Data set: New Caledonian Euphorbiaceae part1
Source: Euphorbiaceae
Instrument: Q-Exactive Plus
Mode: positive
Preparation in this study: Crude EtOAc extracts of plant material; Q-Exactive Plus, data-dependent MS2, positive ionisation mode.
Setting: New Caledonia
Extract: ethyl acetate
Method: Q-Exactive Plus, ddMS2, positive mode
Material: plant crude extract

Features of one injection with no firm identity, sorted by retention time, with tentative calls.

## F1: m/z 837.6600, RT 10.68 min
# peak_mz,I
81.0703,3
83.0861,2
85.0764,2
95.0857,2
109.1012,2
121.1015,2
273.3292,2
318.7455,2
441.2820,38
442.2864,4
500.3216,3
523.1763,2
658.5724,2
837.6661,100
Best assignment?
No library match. No formula scored well. Fragments with one fitting formula: 109.1012 C8H13+, 83.0861 C6H11+, 81.0703 C6H9+.

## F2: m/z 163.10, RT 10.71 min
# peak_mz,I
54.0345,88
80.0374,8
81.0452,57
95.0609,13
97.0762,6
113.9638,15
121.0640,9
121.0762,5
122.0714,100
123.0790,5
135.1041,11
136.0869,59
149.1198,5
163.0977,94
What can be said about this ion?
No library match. No formula scored well. Fragments with one fitting formula: 95.0609 C5H7N2+, 81.0452 C4H5N2+, 54.0345 C3H4N+.

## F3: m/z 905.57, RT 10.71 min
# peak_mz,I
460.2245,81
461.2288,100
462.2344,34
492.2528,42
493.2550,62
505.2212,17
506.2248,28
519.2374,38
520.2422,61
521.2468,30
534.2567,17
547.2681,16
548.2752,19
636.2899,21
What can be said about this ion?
C55H75N4O7+; most likely C55H74N4O7 as [M+H]+. No structure assigned. Class: Tetrapyrroles and derivatives. What was isolated is the M+2 isotope of that ion.

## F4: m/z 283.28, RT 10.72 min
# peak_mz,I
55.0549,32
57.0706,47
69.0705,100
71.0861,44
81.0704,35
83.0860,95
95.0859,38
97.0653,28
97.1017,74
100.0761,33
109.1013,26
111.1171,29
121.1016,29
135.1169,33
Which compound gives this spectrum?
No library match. No formula scored well. Fragments with one fitting formula: 83.0860 C6H11+, 81.0704 C6H9+, 71.0861 C5H11+, 69.0705 C5H9+, 57.0706 C4H9+, 55.0549 C4H7+.

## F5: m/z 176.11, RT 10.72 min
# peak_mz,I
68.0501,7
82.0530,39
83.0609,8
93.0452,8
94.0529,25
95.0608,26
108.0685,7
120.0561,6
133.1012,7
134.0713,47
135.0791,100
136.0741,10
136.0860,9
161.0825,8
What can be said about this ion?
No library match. No formula scored well.

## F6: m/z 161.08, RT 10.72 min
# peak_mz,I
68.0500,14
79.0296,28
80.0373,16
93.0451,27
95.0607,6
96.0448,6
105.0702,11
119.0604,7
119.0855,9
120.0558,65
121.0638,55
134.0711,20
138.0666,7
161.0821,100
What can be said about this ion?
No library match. No formula scored well. Fragments with one fitting formula: 96.0448 C5H6NO+, 95.0607 C5H7N2+, 93.0451 C5H5N2+, 79.0296 C4H3N2+, 68.0500 C4H6N+.

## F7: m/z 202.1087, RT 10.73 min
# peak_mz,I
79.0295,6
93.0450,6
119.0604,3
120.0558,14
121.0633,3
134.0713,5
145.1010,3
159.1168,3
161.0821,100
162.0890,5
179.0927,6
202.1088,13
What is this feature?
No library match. No formula scored well. Fragments with one fitting formula: 134.0713 C7H8N3+, 120.0558 C6H6N3+, 93.0450 C5H5N2+, 79.0295 C4H3N2+.

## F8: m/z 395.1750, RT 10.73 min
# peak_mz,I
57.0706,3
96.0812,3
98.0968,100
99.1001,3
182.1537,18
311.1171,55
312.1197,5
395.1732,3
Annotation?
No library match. No formula scored well. Fragments with one fitting formula: 98.0968 C6H12N+.

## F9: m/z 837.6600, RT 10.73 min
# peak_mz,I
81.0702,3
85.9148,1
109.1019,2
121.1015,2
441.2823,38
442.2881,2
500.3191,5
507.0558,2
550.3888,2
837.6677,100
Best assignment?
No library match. No formula scored well. Fragments with one fitting formula: 109.1019 C8H13+, 81.0702 C6H9+.

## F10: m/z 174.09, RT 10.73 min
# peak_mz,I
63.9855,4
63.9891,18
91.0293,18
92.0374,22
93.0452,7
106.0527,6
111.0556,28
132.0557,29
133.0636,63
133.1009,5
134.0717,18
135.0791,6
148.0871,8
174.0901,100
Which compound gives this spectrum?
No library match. No formula scored well. Fragments with one fitting formula: 132.0557 C7H6N3+.

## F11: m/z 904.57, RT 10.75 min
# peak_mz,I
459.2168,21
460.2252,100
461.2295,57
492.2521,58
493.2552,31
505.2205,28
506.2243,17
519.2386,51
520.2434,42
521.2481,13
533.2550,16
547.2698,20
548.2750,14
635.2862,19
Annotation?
C55H75N4O7+; most likely C55H74N4O7 as [M+H]+. No structure assigned. What was isolated is the M+1 isotope of that ion.

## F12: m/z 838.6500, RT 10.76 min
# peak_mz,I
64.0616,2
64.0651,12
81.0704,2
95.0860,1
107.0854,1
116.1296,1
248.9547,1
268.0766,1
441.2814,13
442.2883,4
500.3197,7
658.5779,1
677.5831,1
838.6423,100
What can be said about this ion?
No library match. No formula scored well. Fragments with one fitting formula: 107.0854 C8H11+, 95.0860 C7H11+, 81.0704 C6H9+.

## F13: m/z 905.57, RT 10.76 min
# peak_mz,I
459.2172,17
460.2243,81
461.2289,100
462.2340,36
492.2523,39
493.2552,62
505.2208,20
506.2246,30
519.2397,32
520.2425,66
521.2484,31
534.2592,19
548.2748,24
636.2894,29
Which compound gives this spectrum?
C55H75N4O7+; most likely C55H74N4O7 as [M+H]+. No structure assigned. Class: Tetrapyrroles and derivatives. What was isolated is the M+2 isotope of that ion.

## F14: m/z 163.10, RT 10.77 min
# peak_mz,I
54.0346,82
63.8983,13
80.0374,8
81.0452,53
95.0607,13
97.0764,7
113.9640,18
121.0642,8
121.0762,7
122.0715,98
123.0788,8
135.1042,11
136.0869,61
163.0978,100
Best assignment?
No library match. No formula scored well. Fragments with one fitting formula: 122.0715 C6H8N3+, 121.0762 C7H9N2+, 95.0607 C5H7N2+, 81.0452 C4H5N2+, 54.0346 C3H4N+.

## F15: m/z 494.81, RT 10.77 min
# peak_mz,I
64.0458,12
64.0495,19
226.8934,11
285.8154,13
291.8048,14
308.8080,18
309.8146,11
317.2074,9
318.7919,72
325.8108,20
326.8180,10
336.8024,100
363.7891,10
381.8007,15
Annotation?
Reads as inorganic or metal-containing ion.

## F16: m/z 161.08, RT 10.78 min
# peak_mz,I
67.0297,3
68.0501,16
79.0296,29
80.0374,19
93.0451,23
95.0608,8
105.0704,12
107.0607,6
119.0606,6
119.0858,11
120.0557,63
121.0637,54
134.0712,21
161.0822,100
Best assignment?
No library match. No formula scored well. Fragments with one fitting formula: 107.0607 C6H7N2+, 95.0608 C5H7N2+, 93.0451 C5H5N2+, 79.0296 C4H3N2+, 68.0501 C4H6N+, 67.0297 C3H3N2+.

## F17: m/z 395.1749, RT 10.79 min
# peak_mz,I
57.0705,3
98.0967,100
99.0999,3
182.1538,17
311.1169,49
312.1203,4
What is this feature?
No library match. No formula scored well. Fragments with one fitting formula: 98.0967 C6H12N+.

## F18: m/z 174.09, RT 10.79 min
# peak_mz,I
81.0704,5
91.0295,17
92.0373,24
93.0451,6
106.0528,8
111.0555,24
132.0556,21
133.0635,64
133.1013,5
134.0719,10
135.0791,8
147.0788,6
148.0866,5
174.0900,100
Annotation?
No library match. No formula scored well. Fragments with one fitting formula: 132.0556 C7H6N3+, 81.0704 C6H9+.

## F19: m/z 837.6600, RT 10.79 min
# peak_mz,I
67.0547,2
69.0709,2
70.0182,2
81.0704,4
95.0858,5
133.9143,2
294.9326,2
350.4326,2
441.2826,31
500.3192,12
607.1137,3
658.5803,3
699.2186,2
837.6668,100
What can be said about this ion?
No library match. No formula scored well. Fragments with one fitting formula: 95.0858 C7H11+, 81.0704 C6H9+, 67.0547 C5H7+.

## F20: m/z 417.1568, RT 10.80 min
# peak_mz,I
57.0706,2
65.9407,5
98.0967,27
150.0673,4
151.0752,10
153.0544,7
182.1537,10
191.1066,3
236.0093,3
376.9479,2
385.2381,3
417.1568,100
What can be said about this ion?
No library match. No formula scored well. Fragments with one fitting formula: 98.0967 C6H12N+, 57.0706 C4H9+.

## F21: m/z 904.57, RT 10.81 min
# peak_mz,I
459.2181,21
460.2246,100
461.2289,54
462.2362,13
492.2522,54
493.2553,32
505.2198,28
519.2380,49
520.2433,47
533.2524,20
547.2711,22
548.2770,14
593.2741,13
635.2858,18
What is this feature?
C55H75N4O7+; most likely C55H74N4O7 as [M+H]+. No structure assigned. Class: Tetrapyrroles and derivatives. What was isolated is the M+1 isotope of that ion.

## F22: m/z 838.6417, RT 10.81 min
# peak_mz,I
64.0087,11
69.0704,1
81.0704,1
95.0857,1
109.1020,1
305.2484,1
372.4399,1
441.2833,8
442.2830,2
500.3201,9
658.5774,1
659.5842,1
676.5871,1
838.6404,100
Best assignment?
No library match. No formula scored well. Fragments with one fitting formula: 109.1020 C8H13+, 95.0857 C7H11+, 81.0704 C6H9+, 69.0704 C5H9+.

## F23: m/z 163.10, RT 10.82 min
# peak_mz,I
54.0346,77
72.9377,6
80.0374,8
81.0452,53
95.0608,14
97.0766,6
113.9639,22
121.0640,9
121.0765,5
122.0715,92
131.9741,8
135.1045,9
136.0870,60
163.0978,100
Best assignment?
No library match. No formula scored well. Fragments with one fitting formula: 122.0715 C6H8N3+, 121.0765 C7H9N2+, 95.0608 C5H7N2+, 81.0452 C4H5N2+, 54.0346 C3H4N+.

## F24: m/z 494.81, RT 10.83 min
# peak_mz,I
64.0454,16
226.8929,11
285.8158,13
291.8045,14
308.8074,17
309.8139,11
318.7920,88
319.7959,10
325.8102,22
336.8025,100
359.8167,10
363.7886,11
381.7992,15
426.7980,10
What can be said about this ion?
Reads as inorganic or metal-containing ion.

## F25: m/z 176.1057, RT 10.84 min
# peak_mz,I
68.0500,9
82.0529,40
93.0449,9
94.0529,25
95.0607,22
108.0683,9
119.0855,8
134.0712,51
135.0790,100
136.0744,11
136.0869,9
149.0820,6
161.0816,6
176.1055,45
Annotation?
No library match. No formula scored well. Fragments with one fitting formula: 136.0869 C7H10N3+, 134.0712 C7H8N3+, 119.0855 C9H11+, 68.0500 C4H6N+.

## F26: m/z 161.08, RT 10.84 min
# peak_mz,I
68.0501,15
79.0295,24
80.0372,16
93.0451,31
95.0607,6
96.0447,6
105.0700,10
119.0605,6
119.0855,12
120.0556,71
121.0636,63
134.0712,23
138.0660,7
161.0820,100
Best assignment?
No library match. No formula scored well. Fragments with one fitting formula: 96.0447 C5H6NO+, 95.0607 C5H7N2+, 93.0451 C5H5N2+, 79.0295 C4H3N2+, 68.0501 C4H6N+.

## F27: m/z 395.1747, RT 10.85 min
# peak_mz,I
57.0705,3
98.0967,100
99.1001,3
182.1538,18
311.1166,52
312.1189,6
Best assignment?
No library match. No formula scored well. Fragments with one fitting formula: 98.0967 C6H12N+.

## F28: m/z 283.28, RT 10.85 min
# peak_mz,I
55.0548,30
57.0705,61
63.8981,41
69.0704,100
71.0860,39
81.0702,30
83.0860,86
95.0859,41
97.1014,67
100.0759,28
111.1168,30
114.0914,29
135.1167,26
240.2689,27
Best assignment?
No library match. No formula scored well. Fragments with one fitting formula: 83.0860 C6H11+, 81.0702 C6H9+, 71.0860 C5H11+, 69.0704 C5H9+, 57.0705 C4H9+, 55.0548 C4H7+.

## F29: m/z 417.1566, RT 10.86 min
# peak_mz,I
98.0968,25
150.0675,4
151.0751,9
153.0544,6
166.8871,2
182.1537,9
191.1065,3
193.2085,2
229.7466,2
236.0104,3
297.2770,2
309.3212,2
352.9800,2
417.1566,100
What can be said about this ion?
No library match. No formula scored well. Fragments with one fitting formula: 98.0968 C6H12N+.
